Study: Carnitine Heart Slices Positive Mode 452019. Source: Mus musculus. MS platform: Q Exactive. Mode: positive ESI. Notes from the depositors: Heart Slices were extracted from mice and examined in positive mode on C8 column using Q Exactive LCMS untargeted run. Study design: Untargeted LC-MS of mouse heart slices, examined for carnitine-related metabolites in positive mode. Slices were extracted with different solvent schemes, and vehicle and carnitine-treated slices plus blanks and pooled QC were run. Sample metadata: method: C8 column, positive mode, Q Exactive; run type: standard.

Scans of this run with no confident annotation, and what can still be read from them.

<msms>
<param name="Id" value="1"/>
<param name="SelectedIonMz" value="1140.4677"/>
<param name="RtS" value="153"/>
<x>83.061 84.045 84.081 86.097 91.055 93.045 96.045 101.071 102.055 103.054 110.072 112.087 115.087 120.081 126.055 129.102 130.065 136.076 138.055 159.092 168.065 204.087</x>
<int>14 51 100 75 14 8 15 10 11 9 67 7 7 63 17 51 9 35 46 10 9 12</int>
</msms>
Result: Fragments with one fitting formula: 168.065 C8H10NO3+, 159.092 C10H11N2+, 138.055 C7H8NO2+, 136.076 C8H10NO+, 130.065 C9H8N+, 129.102 C6H13N2O+, 126.055 C6H8NO2+, 120.081 C8H10N+, 115.087 C5H11N2O+, 112.087 C5H10N3+, 110.072 C5H8N3+, 103.054 C8H7+, 102.055 C4H8NO2+, 101.071 C4H9N2O+, 96.045 C5H6NO+, 93.045 C5H5N2+, 91.055 C7H7+, 86.097 C5H12N+, 84.081 C5H10N+, 84.045 C4H6NO+, 83.061 C4H7N2+. Possible markers: 136.076 (tyrosine immonium), 120.081 (phenylalanine immonium), 110.072 (histidine immonium).

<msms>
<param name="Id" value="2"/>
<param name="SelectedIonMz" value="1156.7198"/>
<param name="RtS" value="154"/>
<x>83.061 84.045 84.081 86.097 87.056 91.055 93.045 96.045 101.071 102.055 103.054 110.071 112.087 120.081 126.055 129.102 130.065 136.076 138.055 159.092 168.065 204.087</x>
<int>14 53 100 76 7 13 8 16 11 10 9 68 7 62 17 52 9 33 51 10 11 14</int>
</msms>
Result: Fragments with one fitting formula: 168.065 C8H10NO3+, 159.092 C10H11N2+, 138.055 C7H8NO2+, 136.076 C8H10NO+, 130.065 C9H8N+, 129.102 C6H13N2O+, 126.055 C6H8NO2+, 120.081 C8H10N+, 112.087 C5H10N3+, 110.071 C5H8N3+, 103.054 C8H7+, 102.055 C4H8NO2+, 101.071 C4H9N2O+, 96.045 C5H6NO+, 93.045 C5H5N2+, 91.055 C7H7+, 87.056 C3H7N2O+, 86.097 C5H12N+, 84.081 C5H10N+, 84.045 C4H6NO+, 83.061 C4H7N2+. Possible markers: 136.076 (tyrosine immonium), 120.081 (phenylalanine immonium), 110.071 (histidine immonium).

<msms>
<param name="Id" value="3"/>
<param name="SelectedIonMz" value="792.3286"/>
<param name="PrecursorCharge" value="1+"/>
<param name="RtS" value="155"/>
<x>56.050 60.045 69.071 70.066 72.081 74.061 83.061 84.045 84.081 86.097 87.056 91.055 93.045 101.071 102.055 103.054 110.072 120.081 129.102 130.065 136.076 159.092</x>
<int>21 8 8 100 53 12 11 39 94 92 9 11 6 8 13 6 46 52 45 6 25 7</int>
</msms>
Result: Fragments with one fitting formula: 159.092 C10H11N2+, 136.076 C8H10NO+, 130.065 C9H8N+, 129.102 C6H13N2O+, 120.081 C8H10N+, 110.072 C5H8N3+, 103.054 C8H7+, 102.055 C4H8NO2+, 101.071 C4H9N2O+, 93.045 C5H5N2+, 91.055 C7H7+, 87.056 C3H7N2O+, 86.097 C5H12N+, 84.081 C5H10N+, 84.045 C4H6NO+, 83.061 C4H7N2+, 74.061 C3H8NO+. Possible markers: 136.076 (tyrosine immonium), 120.081 (phenylalanine immonium), 110.072 (histidine immonium).

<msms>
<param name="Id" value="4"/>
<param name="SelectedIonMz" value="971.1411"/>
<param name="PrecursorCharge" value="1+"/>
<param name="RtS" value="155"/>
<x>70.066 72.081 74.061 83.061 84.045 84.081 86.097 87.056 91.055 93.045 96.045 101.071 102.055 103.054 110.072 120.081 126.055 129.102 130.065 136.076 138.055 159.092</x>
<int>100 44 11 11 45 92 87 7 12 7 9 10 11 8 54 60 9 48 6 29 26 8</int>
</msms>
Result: Fragments with one fitting formula: 159.092 C10H11N2+, 138.055 C7H8NO2+, 136.076 C8H10NO+, 130.065 C9H8N+, 129.102 C6H13N2O+, 126.055 C6H8NO2+, 120.081 C8H10N+, 110.072 C5H8N3+, 103.054 C8H7+, 102.055 C4H8NO2+, 101.071 C4H9N2O+, 96.045 C5H6NO+, 93.045 C5H5N2+, 91.055 C7H7+, 87.056 C3H7N2O+, 86.097 C5H12N+, 84.081 C5H10N+, 84.045 C4H6NO+, 83.061 C4H7N2+, 74.061 C3H8NO+. Possible markers: 136.076 (tyrosine immonium), 120.081 (phenylalanine immonium), 110.072 (histidine immonium).

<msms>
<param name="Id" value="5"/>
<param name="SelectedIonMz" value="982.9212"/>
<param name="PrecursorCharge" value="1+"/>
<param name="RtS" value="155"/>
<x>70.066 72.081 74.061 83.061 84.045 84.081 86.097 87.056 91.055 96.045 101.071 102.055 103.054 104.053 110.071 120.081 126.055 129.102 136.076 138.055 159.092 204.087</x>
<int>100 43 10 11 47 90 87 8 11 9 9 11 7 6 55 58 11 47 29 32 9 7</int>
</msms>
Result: Fragments with one fitting formula: 159.092 C10H11N2+, 138.055 C7H8NO2+, 136.076 C8H10NO+, 129.102 C6H13N2O+, 126.055 C6H8NO2+, 120.081 C8H10N+, 110.071 C5H8N3+, 103.054 C8H7+, 102.055 C4H8NO2+, 101.071 C4H9N2O+, 96.045 C5H6NO+, 91.055 C7H7+, 87.056 C3H7N2O+, 86.097 C5H12N+, 84.081 C5H10N+, 84.045 C4H6NO+, 83.061 C4H7N2+, 74.061 C3H8NO+, 72.081 C4H10N+. Possible markers: 136.076 (tyrosine immonium), 120.081 (phenylalanine immonium), 110.071 (histidine immonium).

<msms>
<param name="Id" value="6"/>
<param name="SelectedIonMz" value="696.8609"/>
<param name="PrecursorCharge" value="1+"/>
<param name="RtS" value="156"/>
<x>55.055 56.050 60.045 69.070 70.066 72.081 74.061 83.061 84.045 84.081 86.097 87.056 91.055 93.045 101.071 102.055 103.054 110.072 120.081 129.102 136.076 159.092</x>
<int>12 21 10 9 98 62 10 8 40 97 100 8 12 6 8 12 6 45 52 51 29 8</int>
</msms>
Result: Fragments with one fitting formula: 159.092 C10H11N2+, 136.076 C8H10NO+, 129.102 C6H13N2O+, 120.081 C8H10N+, 110.072 C5H8N3+, 103.054 C8H7+, 102.055 C4H8NO2+, 101.071 C4H9N2O+, 91.055 C7H7+, 87.056 C3H7N2O+, 86.097 C5H12N+, 84.081 C5H10N+, 84.045 C4H6NO+, 83.061 C4H7N2+, 74.061 C3H8NO+. Possible markers: 136.076 (tyrosine immonium), 120.081 (phenylalanine immonium), 110.072 (histidine immonium).

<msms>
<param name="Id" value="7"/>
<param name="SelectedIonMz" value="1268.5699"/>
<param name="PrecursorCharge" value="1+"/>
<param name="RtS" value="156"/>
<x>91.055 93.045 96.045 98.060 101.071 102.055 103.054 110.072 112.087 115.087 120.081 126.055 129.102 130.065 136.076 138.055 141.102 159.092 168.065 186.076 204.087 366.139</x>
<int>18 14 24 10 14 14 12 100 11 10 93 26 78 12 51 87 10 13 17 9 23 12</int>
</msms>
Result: Fragments with one fitting formula: 168.065 C8H10NO3+, 159.092 C10H11N2+, 141.102 C7H13N2O+, 138.055 C7H8NO2+, 136.076 C8H10NO+, 130.065 C9H8N+, 129.102 C6H13N2O+, 126.055 C6H8NO2+, 120.081 C8H10N+, 115.087 C5H11N2O+, 112.087 C5H10N3+, 110.072 C5H8N3+, 103.054 C8H7+, 102.055 C4H8NO2+, 101.071 C4H9N2O+, 98.060 C5H8NO+, 96.045 C5H6NO+, 93.045 C5H5N2+, 91.055 C7H7+. Possible markers: 136.076 (tyrosine immonium), 120.081 (phenylalanine immonium), 110.072 (histidine immonium).

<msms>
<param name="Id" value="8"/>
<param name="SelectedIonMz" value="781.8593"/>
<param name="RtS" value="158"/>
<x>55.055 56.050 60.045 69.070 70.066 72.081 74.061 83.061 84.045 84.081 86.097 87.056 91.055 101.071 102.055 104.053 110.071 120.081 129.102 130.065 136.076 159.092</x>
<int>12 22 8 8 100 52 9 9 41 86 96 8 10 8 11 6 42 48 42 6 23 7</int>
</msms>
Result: Fragments with one fitting formula: 159.092 C10H11N2+, 136.076 C8H10NO+, 130.065 C9H8N+, 129.102 C6H13N2O+, 120.081 C8H10N+, 110.071 C5H8N3+, 102.055 C4H8NO2+, 101.071 C4H9N2O+, 91.055 C7H7+, 87.056 C3H7N2O+, 86.097 C5H12N+, 84.081 C5H10N+, 84.045 C4H6NO+, 83.061 C4H7N2+, 74.061 C3H8NO+, 72.081 C4H10N+. Possible markers: 136.076 (tyrosine immonium), 120.081 (phenylalanine immonium), 110.071 (histidine immonium).

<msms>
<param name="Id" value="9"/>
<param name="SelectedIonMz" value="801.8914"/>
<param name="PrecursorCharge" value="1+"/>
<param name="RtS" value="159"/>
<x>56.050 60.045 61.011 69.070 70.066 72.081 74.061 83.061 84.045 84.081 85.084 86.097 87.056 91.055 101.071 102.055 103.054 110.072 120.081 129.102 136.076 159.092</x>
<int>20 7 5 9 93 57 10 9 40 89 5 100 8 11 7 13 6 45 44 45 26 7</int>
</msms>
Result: Fragments with one fitting formula: 159.092 C10H11N2+, 136.076 C8H10NO+, 129.102 C6H13N2O+, 120.081 C8H10N+, 110.072 C5H8N3+, 103.054 C8H7+, 102.055 C4H8NO2+, 101.071 C4H9N2O+, 91.055 C7H7+, 87.056 C3H7N2O+, 86.097 C5H12N+, 84.081 C5H10N+, 84.045 C4H6NO+, 83.061 C4H7N2+, 74.061 C3H8NO+. Possible markers: 136.076 (tyrosine immonium), 120.081 (phenylalanine immonium), 110.072 (histidine immonium).

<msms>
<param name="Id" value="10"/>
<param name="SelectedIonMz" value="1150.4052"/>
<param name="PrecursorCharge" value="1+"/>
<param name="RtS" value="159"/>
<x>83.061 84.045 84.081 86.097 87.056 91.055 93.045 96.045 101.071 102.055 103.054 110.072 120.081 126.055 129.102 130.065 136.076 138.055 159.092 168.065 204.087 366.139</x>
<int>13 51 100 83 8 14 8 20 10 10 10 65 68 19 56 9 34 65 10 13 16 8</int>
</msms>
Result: Fragments with one fitting formula: 168.065 C8H10NO3+, 159.092 C10H11N2+, 138.055 C7H8NO2+, 136.076 C8H10NO+, 130.065 C9H8N+, 129.102 C6H13N2O+, 126.055 C6H8NO2+, 120.081 C8H10N+, 110.072 C5H8N3+, 103.054 C8H7+, 102.055 C4H8NO2+, 101.071 C4H9N2O+, 96.045 C5H6NO+, 93.045 C5H5N2+, 91.055 C7H7+, 87.056 C3H7N2O+, 86.097 C5H12N+, 84.081 C5H10N+, 84.045 C4H6NO+, 83.061 C4H7N2+. Possible markers: 136.076 (tyrosine immonium), 120.081 (phenylalanine immonium), 110.072 (histidine immonium).

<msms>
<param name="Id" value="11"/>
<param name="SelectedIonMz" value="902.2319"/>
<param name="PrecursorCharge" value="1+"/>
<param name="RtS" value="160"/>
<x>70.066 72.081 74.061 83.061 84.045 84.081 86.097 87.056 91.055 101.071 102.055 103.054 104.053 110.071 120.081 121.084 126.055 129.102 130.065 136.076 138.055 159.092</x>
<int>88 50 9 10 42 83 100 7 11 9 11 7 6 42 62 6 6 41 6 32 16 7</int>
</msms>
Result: Fragments with one fitting formula: 159.092 C10H11N2+, 138.055 C7H8NO2+, 136.076 C8H10NO+, 130.065 C9H8N+, 129.102 C6H13N2O+, 126.055 C6H8NO2+, 120.081 C8H10N+, 110.071 C5H8N3+, 103.054 C8H7+, 102.055 C4H8NO2+, 101.071 C4H9N2O+, 91.055 C7H7+, 87.056 C3H7N2O+, 86.097 C5H12N+, 84.081 C5H10N+, 84.045 C4H6NO+, 83.061 C4H7N2+, 74.061 C3H8NO+, 72.081 C4H10N+. Possible markers: 136.076 (tyrosine immonium), 120.081 (phenylalanine immonium), 110.071 (histidine immonium).

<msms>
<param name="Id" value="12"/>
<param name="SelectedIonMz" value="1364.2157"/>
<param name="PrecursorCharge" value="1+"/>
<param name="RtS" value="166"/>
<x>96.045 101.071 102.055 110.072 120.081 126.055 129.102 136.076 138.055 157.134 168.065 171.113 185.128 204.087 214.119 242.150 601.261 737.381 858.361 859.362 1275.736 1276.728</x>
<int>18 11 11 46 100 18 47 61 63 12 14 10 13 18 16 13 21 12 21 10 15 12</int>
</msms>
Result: Fragments with one fitting formula: 171.113 C8H15N2O2+, 168.065 C8H10NO3+, 157.134 C8H17N2O+, 138.055 C7H8NO2+, 136.076 C8H10NO+, 129.102 C6H13N2O+, 126.055 C6H8NO2+, 120.081 C8H10N+, 110.072 C5H8N3+, 102.055 C4H8NO2+, 101.071 C4H9N2O+, 96.045 C5H6NO+. Possible markers: 136.076 (tyrosine immonium), 120.081 (phenylalanine immonium), 110.072 (histidine immonium).

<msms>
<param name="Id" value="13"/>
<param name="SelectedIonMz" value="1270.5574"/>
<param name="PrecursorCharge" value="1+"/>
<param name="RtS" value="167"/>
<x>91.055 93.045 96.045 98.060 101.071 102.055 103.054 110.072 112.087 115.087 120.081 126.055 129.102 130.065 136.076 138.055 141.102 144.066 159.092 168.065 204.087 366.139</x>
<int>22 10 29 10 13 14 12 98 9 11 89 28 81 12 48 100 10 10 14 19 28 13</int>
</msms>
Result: Fragments with one fitting formula: 168.065 C8H10NO3+, 159.092 C10H11N2+, 144.066 C6H10NO3+, 141.102 C7H13N2O+, 138.055 C7H8NO2+, 136.076 C8H10NO+, 130.065 C9H8N+, 129.102 C6H13N2O+, 126.055 C6H8NO2+, 120.081 C8H10N+, 115.087 C5H11N2O+, 112.087 C5H10N3+, 110.072 C5H8N3+, 103.054 C8H7+, 102.055 C4H8NO2+, 101.071 C4H9N2O+, 98.060 C5H8NO+, 96.045 C5H6NO+, 93.045 C5H5N2+, 91.055 C7H7+. Possible markers: 136.076 (tyrosine immonium), 120.081 (phenylalanine immonium), 110.072 (histidine immonium).

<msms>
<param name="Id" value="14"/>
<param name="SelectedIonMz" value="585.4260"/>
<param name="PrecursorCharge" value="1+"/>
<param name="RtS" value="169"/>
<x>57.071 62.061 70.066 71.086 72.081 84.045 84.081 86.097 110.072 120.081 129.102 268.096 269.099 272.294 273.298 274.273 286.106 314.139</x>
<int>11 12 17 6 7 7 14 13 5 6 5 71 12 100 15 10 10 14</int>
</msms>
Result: Ion formula probably C35H57N2O5+.
Fragment ions: 57.071 C4H9+ | 62.061 C2H8NO+ | 70.066 C4H8N+ | 71.086 C5H11+ | 72.081 C4H10N+ | 84.045 C4H6NO+ | 84.081 C5H10N+ | 86.097 C5H12N+ | 120.081 C8H10N+ | 129.102 C6H13N2O+ | 268.096 C16H14NO3+ | 272.294 C17H38NO+ | 314.139 C18H20NO4+

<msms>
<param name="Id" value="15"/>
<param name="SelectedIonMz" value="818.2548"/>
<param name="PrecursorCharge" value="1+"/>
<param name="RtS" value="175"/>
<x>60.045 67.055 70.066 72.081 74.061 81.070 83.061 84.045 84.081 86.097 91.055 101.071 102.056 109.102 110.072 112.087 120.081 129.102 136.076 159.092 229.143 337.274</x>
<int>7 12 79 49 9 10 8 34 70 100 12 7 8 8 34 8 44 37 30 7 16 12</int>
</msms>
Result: Fragments with one fitting formula: 159.092 C10H11N2+, 136.076 C8H10NO+, 129.102 C6H13N2O+, 120.081 C8H10N+, 112.087 C5H10N3+, 110.072 C5H8N3+, 109.102 C8H13+, 102.056 C4H8NO2+, 101.071 C4H9N2O+, 91.055 C7H7+, 86.097 C5H12N+, 84.081 C5H10N+, 84.045 C4H6NO+, 83.061 C4H7N2+, 81.070 C6H9+, 74.061 C3H8NO+. Possible markers: 136.076 (tyrosine immonium), 120.081 (phenylalanine immonium), 110.072 (histidine immonium).

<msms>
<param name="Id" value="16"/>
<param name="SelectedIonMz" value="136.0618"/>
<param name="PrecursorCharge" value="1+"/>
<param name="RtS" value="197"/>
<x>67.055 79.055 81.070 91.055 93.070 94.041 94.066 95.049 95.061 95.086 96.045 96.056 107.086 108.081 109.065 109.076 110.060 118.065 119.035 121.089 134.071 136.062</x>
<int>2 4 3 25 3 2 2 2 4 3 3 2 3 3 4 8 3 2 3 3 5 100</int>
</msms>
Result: Ion formula probably C5H6N5+.

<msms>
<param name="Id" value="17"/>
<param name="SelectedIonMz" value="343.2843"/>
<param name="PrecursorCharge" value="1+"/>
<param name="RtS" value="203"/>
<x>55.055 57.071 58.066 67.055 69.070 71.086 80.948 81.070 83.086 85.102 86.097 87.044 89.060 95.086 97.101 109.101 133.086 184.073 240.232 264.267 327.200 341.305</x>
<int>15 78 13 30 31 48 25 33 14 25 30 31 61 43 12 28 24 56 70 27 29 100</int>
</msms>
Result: Fragments with one fitting formula: 133.086 C6H13O3+, 109.101 C8H13+, 97.101 C7H13+, 95.086 C7H11+, 89.060 C4H9O2+, 87.044 C4H7O2+, 86.097 C5H12N+, 85.102 C6H13+, 83.086 C6H11+, 81.070 C6H9+. Possible markers: 133.086 (polyethylene glycol unit), 89.060 (polyethylene glycol unit).

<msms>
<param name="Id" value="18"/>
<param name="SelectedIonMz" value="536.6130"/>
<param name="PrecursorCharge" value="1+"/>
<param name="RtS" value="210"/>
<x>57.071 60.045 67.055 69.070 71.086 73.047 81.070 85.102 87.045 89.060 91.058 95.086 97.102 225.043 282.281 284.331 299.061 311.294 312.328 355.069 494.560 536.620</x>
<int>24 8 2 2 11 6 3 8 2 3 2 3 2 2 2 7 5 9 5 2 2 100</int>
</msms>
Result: Fragments with one fitting formula: 97.102 C7H13+, 95.086 C7H11+, 89.060 C4H9O2+, 87.045 C4H7O2+, 85.102 C6H13+, 81.070 C6H9+, 71.086 C5H11+, 69.070 C5H9+, 67.055 C5H7+.

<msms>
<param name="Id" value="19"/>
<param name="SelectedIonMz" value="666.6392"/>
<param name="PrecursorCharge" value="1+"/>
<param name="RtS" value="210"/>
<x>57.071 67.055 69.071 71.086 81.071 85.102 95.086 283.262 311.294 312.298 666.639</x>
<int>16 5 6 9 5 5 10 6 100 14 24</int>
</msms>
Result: [M]+ of C42H84NO4; a weak lead is dimethylbis[2-(octadecanoyloxy)ethyl]azanium, CCCCCCCCCCCCCCCCCC(=O)OCC[N+](C)(C)CCOC(=O)CCCCCCCCCCCCCCCCC or something close to it.
Structure candidates for C42H84NO4 [M]+, most likely first: dimethylbis[2-(octadecanoyloxy)ethyl]azanium, CCCCCCCCCCCCCCCCCC(=O)OCC[N+](C)(C)CCOC(=O)CCCCCCCCCCCCCCCCC (0.58) | other (0.42)
Fragment ions: 57.071 C4H9+ | 67.055 C5H7+ | 69.071 C5H9+ | 71.086 C5H11+ | 81.071 C6H9+ | 85.102 C6H13+ | 95.086 C7H11+ | 283.262 C18H35O2+ | 311.294 C20H39O2+ | 666.639 precursor

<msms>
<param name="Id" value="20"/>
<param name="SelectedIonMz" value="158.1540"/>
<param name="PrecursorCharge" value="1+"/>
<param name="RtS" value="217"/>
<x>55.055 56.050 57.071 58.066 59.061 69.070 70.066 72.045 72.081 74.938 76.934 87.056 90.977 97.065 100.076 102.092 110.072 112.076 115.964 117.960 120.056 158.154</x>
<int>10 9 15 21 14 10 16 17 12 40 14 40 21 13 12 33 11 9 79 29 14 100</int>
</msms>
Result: Ion formula probably C9H20NO+.

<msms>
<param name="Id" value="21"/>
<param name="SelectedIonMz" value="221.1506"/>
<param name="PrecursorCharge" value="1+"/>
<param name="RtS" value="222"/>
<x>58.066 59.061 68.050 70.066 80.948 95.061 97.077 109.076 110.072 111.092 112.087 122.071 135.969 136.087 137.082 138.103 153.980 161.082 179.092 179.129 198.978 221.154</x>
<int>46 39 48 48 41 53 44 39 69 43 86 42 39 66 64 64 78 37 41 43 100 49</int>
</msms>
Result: Ion formula probably C10H17N6+. This ion alone may not settle the call.
Fragment ions: 58.066 C3H8N+ | 59.061 C2H7N2+ | 68.050 C4H6N+ | 70.066 C4H8N+ | 95.061 C5H7N2+ | 97.077 C5H9N2+ | 109.076 C6H9N2+ | 110.072 C5H8N3+ | 111.092 C6H11N2+ | 112.087 C5H10N3+ | 122.071 C6H8N3+ (C4H9N3 lost) | 136.087 C7H10N3+ (C3H7N3 lost) | 137.082 C6H9N4+ (C4H8N2 lost) | 138.103 C7H12N3+ (C3H5N3 lost) | 161.082 C8H9N4+ (C2H8N2 lost) | 179.129 C9H15N4+ (CH2N2 lost) | 221.154 precursor

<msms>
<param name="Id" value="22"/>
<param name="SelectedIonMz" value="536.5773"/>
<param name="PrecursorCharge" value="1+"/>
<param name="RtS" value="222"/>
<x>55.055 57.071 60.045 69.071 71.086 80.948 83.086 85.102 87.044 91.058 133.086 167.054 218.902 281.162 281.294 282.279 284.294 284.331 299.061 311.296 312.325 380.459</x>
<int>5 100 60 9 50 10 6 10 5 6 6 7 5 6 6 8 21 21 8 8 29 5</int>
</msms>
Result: [M+H]+ of C36H73NO; a weak lead is N-hexadecyl-N-octadecylacetamide, CCCCCCCCCCCCCCCCCCN(CCCCCCCCCCCCCCCC)C(C)=O or something close to it.
Structure candidates for C36H73NO [M+H]+, most likely first: N-hexadecyl-N-octadecylacetamide, CCCCCCCCCCCCCCCCCCN(CCCCCCCCCCCCCCCC)C(C)=O (0.52) | other (0.48)
Fragment ions: 55.055 C4H7+ | 57.071 C4H9+ | 60.045 C2H6NO+ | 69.071 C5H9+ | 71.086 C5H11+ | 83.086 C6H11+ | 85.102 C6H13+ | 282.279 C18H36NO+ | 284.294 C18H38NO+ | 284.331 C19H42N+
